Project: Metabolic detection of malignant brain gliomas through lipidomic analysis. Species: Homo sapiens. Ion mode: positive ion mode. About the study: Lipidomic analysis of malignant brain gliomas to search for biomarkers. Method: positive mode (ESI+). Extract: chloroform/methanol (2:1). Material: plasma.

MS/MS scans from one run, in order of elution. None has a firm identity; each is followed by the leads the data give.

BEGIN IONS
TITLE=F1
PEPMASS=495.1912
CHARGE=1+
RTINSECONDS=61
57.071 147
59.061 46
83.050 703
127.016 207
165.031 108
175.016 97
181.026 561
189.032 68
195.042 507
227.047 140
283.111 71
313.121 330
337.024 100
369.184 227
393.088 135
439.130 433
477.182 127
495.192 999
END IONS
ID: Losses from the precursor: H2O to 477.182, C4H8 to 439.130. Small ions: 83.050 C5H7O+, 59.061 C2H7N2+, 57.071 C4H9+.

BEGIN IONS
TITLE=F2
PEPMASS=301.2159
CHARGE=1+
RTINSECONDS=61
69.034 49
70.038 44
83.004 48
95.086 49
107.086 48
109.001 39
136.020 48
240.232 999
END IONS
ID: The ion is C20H29O2+. A better scan would help confirm this. Much of the strong signal is not assigned to this ion.

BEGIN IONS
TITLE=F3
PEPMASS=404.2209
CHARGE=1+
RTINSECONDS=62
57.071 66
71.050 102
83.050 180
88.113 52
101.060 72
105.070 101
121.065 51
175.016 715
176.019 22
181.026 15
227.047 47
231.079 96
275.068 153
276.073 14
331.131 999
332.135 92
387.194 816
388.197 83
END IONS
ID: Reads as metal adduct ion.

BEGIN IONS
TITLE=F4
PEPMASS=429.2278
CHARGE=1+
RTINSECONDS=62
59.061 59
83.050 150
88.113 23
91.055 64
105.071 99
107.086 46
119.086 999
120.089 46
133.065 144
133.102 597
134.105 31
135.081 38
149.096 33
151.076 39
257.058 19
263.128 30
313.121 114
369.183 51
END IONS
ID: Likely formula C25H32O6 ([M+H]+, ion C25H33O6+).
Possible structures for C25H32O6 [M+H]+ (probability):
- 10% Cc1ccc(C2OC3COC(c4ccc(C(C)C)cc4)OC3C(C(O)CO)O2)cc1C
- 90% not listed
Peak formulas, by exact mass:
- 133.102 C10H13+
- 133.065 C9H9O+
- 119.086 C9H11+
- 107.086 C8H11+
- 105.071 C8H9+
- 91.055 C7H7+
- 83.050 C5H7O+

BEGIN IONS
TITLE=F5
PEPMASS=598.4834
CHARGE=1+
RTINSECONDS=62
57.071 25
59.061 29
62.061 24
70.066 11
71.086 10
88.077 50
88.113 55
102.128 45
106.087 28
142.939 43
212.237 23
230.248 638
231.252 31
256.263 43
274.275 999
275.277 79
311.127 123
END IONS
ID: Small ions: 88.113 C5H14N+, 88.077 C4H10NO+.

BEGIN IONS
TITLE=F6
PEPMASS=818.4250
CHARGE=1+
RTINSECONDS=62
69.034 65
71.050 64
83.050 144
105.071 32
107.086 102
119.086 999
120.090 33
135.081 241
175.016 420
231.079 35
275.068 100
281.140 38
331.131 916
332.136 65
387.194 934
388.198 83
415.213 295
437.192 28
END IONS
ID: Small ions: 119.086 C9H11+, 107.086 C8H11+, 83.050 C5H7O+, 71.050 C4H7O+, 69.034 C4H5O+.

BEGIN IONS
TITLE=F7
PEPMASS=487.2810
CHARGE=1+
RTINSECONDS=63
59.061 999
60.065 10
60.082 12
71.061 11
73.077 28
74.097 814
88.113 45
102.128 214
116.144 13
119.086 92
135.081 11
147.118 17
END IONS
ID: Tentative formulas, best first: C27H39N2O6+ (score 0.61, explains 97%). If C27H39N2O6+: fragments: 119.086 C9H11+, 102.128 C6H16N+, 88.113 C5H14N+, 74.097 C4H12N+, 59.061 C2H7N2+.

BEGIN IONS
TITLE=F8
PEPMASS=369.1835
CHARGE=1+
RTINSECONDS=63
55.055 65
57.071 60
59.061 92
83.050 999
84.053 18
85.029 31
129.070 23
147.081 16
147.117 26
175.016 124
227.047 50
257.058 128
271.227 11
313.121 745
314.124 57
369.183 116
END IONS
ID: Tentative formulas, best first: C19H30O5P+ (score 0.69, explains 83%); C24H26NaO2+ (score 0.10, explains 83%). The first would be C19H29O5P as [M+H]+. If C19H30O5P+: main product ions: 313.121 C15H22O5P+, 257.058 C11H14O5P+, 227.047 C10H12O4P+, 175.016 C6H8O4P+, 83.050 C5H7O+, 57.071 C4H9+, 55.055 C4H7+.

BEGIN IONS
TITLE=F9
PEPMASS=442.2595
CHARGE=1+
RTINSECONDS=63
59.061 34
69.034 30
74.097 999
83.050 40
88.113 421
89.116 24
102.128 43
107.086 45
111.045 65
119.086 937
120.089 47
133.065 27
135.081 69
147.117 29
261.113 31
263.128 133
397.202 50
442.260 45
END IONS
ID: Tentative formulas, best first: C26H36NO5+ (score 0.87, explains 88%). If C26H36NO5+: fragments: 397.202 C24H29O5+, 263.128 C15H19O4+, 135.081 C9H11O+, 119.086 C9H11+, 111.045 C6H7O2+, 107.086 C8H11+, 102.128 C6H16N+, 88.113 C5H14N+, 74.097 C4H12N+.

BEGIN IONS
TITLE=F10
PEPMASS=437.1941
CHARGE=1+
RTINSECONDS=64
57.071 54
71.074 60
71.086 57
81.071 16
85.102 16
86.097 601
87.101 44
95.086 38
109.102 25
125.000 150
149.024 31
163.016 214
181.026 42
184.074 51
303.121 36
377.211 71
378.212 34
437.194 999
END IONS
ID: Small ions: 95.086 C7H11+, 86.097 C5H12N+, 71.086 C5H11+, 57.071 C4H9+.

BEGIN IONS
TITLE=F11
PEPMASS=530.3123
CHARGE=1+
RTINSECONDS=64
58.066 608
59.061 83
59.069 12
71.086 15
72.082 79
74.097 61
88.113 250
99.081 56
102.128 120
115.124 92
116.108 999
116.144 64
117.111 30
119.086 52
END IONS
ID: Small ions: 119.086 C9H11+, 116.144 C7H18N+, 116.108 C6H14NO+, 115.124 C6H15N2+, 102.128 C6H16N+, 99.081 C6H11O+, 88.113 C5H14N+, 74.097 C4H12N+, 72.082 C4H10N+, 59.061 C2H7N2+, 58.066 C3H8N+.

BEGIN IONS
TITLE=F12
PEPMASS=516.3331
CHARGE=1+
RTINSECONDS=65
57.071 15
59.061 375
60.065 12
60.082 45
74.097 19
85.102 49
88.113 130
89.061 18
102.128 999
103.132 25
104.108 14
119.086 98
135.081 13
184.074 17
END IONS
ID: Small ions: 119.086 C9H11+, 102.128 C6H16N+, 88.113 C5H14N+, 59.061 C2H7N2+.

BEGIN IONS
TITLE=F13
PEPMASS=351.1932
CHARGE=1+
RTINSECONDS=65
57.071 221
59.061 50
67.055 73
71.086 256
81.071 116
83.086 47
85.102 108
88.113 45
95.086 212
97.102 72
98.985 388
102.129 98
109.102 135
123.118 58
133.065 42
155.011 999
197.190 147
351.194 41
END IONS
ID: Tentatively the lipid LPA 13:0 (C16H33O7P, [M+H-H2O]+).
Peak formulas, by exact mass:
- 351.194 C16H32O6P+ precursor
- 197.190 C13H25O+
- 155.011 C3H8O5P+
- 133.065 C9H9O+
- 123.118 C9H15+
- 109.102 C8H13+
- 98.985 H4O4P+
- 97.102 C7H13+
- 95.086 C7H11+
- 85.102 C6H13+
- 83.086 C6H11+
- 81.071 C6H9+
- 71.086 C5H11+
- 67.055 C5H7+
- 57.071 C4H9+

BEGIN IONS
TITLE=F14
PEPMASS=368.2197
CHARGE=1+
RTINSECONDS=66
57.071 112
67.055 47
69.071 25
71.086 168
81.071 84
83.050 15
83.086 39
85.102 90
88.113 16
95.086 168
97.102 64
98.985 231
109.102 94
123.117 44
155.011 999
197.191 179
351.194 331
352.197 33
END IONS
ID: Best ion formula, uncertain: C16H35NO6P+. Another ion of the same compound would help confirm this.
Peak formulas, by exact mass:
- 351.194 C16H32O6P+ loss of NH3
- 197.191 C13H25O+
- 155.011 C3H8O5P+
- 123.117 C9H15+
- 109.102 C8H13+
- 98.985 H4O4P+
- 97.102 C7H13+
- 95.086 C7H11+
- 85.102 C6H13+
- 81.071 C6H9+
- 71.086 C5H11+
- 67.055 C5H7+
- 57.071 C4H9+

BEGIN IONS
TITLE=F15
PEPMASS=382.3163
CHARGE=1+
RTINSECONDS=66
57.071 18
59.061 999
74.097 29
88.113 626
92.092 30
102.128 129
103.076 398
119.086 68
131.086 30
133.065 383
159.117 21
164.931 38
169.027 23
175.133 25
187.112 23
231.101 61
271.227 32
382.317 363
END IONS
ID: Small ions: 119.086 C9H11+, 103.076 C5H11O2+, 102.128 C6H16N+, 88.113 C5H14N+, 59.061 C2H7N2+.

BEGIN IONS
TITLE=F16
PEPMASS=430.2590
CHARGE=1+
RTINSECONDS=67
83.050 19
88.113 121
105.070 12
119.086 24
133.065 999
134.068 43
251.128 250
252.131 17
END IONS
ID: Tentative formulas, best first: C25H36NO5+ (score 0.89, explains 87%). If C25H36NO5+: peaks explained: 251.128 C14H19O4+, 133.065 C9H9O+, 88.113 C5H14N+.

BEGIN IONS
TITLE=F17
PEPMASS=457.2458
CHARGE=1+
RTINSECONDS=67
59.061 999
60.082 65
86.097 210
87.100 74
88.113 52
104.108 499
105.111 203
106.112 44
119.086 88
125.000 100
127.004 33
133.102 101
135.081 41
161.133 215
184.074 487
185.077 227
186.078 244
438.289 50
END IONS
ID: Small ions: 161.133 C12H17+, 133.102 C10H13+, 119.086 C9H11+, 104.108 C5H14NO+, 88.113 C5H14N+, 86.097 C5H12N+, 60.082 C3H10N+, 59.061 C2H7N2+. Possible markers: 104.108 (choline).

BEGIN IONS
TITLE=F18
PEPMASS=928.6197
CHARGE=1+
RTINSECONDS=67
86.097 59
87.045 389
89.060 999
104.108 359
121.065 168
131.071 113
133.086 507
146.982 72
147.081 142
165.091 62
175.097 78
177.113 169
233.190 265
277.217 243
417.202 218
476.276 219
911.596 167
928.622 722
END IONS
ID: Best ion formula, uncertain: C46H90NO17+. A better scan would help confirm this.
Peak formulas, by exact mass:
- 928.622 C46H90NO17+ precursor
- 911.596 C46H87O17+ loss of NH3
- 476.276 C34H36O2+•
- 417.202 C19H31NO9+•
- 277.217 C18H29O2+
- 233.190 C16H25O+
- 177.113 C8H17O4+
- 175.097 C8H15O4+
- 165.091 C10H13O2+
- 147.081 C10H11O+
- 133.086 C6H13O3+
- 131.071 C6H11O3+
- 121.065 C8H9O+
- 89.060 C4H9O2+
- 87.045 C4H7O2+

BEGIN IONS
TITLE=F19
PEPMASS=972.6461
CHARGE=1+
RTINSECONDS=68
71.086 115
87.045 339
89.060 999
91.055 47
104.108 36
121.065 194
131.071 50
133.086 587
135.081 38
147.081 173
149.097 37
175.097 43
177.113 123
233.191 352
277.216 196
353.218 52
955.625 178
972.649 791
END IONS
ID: Best ion formula, uncertain: C48H94NO18+.
Possible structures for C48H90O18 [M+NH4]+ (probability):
- 41% CC(C)(C)CC(C)(C)c1ccc(OCCOCCOCCOCCOCCOCCOCCOCCOCCOCCOCCOCCOCCOCCOCCOCCOCCO)cc1
- 9% CCCCCCCCc1ccc(OCCOCCOCCOCCOCCOCCOCCOCCOCCOCCOCCOCCOCCOCCOCCOCCOCCO)cc1
- 50% not listed
Peak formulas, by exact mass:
- 972.649 C48H94NO18+ precursor
- 955.625 C48H91O18+ loss of NH3
- 353.218 C16H33O8+
- 233.191 C16H25O+
- 177.113 C8H17O4+
- 175.097 C8H15O4+
- 147.081 C10H11O+
- 133.086 C6H13O3+
- 131.071 C6H11O3+
- 121.065 C8H9O+
- 91.055 C7H7+
- 89.060 C4H9O2+
- 87.045 C4H7O2+
- 71.086 C5H11+

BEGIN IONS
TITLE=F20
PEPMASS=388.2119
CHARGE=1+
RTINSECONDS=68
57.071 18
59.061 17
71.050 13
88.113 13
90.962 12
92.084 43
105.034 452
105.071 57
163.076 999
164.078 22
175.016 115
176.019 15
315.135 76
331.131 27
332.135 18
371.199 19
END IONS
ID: Likely formula C22H26O5 ([M+NH4]+, ion C22H30NO5+).
Peak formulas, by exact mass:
- 163.076 C10H11O2+
- 105.071 C8H9+
- 105.034 C7H5O+

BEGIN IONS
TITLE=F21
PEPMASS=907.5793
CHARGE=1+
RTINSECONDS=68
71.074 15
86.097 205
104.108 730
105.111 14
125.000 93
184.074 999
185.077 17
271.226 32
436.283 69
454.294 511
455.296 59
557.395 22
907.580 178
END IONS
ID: Best ion formula, uncertain: C42H89N2O14P2+. Class: Glycerophospholipids.
Peak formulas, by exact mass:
- 907.580 C42H89N2O14P2+ precursor
- 184.074 C5H15NO4P+
- 125.000 C2H6O4P+
- 104.108 C5H14NO+
- 86.097 C5H12N+

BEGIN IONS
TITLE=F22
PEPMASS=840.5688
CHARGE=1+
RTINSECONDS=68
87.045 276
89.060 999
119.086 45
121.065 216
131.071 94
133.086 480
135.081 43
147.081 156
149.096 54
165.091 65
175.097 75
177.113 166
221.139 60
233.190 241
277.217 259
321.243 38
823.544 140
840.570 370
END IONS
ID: Likely formula C42H78O15 ([M+NH4]+, ion C42H82NO15+).
Possible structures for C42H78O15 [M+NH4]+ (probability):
- 30% Triton X-100.14, CC(C)(C)CC(C)(C)c1ccc(OCCOCCOCCOCCOCCOCCOCCOCCOCCOCCOCCOCCOCCOCCO)cc1
- 15% CCCCCCCCc1ccc(OCCOCCOCCOCCOCCOCCOCCOCCOCCOCCOCCOCCOCCOCCO)cc1
- 55% not listed
Peak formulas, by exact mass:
- 840.570 C42H82NO15+ precursor
- 823.544 C42H79O15+ loss of NH3
- 277.217 C18H29O2+
- 233.190 C16H25O+
- 221.139 C10H21O5+
- 177.113 C8H17O4+
- 175.097 C8H15O4+
- 165.091 C10H13O2+
- 149.096 C10H13O+
- 147.081 C10H11O+
- 135.081 C9H11O+
- 133.086 C6H13O3+
- 131.071 C6H11O3+
- 121.065 C8H9O+
- 119.086 C9H11+
- 89.060 C4H9O2+
- 87.045 C4H7O2+

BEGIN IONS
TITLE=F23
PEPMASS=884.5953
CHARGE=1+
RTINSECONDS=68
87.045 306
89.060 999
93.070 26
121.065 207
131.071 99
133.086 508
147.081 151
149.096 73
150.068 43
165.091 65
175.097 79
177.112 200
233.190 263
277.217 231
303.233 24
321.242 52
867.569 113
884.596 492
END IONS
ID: [M+NH4]+ of C44H82O16; best candidate, uncertain: CC(C)(C)CC(C)(C)c1ccc(OCCOCCOCCOCCOCCOCCOCCOCCOCCOCCOCCOCCOCCOCCOCCO)cc1.
Possible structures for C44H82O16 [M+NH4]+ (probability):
- 56% CC(C)(C)CC(C)(C)c1ccc(OCCOCCOCCOCCOCCOCCOCCOCCOCCOCCOCCOCCOCCOCCOCCO)cc1
- 44% not listed
Peak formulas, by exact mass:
- 884.596 C44H86NO16+ precursor
- 867.569 C44H83O16+ loss of NH3
- 277.217 C18H29O2+
- 177.112 C8H17O4+
- 175.097 C8H15O4+
- 165.091 C10H13O2+
- 149.096 C10H13O+
- 147.081 C10H11O+
- 133.086 C6H13O3+
- 131.071 C6H11O3+
- 121.065 C8H9O+
- 89.060 C4H9O2+
- 87.045 C4H7O2+

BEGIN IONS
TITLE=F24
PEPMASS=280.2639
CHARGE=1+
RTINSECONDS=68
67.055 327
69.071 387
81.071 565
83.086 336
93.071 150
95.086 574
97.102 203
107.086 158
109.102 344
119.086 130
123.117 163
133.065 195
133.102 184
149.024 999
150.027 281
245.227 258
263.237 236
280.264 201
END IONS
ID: The ion is C18H34NO+.
Peak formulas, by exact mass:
- 280.264 C18H34NO+ precursor
- 263.237 C18H31O+ loss of NH3
- 245.227 C18H29+ loss of H2O + NH3
- 133.102 C10H13+
- 123.117 C9H15+
- 119.086 C9H11+
- 109.102 C8H13+
- 107.086 C8H11+
- 97.102 C7H13+
- 95.086 C7H11+
- 93.071 C7H9+
- 83.086 C6H11+
- 81.071 C6H9+
- 69.071 C5H9+
- 67.055 C5H7+

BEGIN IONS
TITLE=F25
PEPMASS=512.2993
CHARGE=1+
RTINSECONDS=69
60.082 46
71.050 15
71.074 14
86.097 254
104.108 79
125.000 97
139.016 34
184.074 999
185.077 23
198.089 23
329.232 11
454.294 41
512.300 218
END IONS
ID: Tentatively the lipid PC 15:0;O (C23H46NO9P, [M+H]+).
Peak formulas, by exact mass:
- 512.300 C23H47NO9P+ precursor
- 454.294 C21H45NO7P+ loss of C2H2O2
- 184.074 C5H15NO4P+
- 125.000 C2H6O4P+
- 104.108 C5H14NO+
- 86.097 C5H12N+
- 60.082 C3H10N+
